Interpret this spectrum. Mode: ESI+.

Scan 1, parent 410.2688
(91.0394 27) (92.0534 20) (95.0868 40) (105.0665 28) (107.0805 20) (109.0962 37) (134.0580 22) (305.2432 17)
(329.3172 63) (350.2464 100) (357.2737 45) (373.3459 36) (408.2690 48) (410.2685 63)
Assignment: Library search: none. No confident formula. Neutral losses: C2H4O2 to 350.2464. Fragments with one fitting formula: 107.0805 C3H11N2O2+, 95.0868 C7H11+. Retention time: 24.7 min.

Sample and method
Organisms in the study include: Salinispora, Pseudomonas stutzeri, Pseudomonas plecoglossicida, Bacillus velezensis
MS platform: micrOTOF-Q II
Preparation in this study: Cultivation in A1 liquid medium, ethyl acetate extraction, LC-MS on micrOTOF-Q II.
Extract: ethyl acetate
Medium: A1 liquid medium
Material: culture extract
Study: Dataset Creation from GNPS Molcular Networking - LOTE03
Keywords: Marine, Bacteria
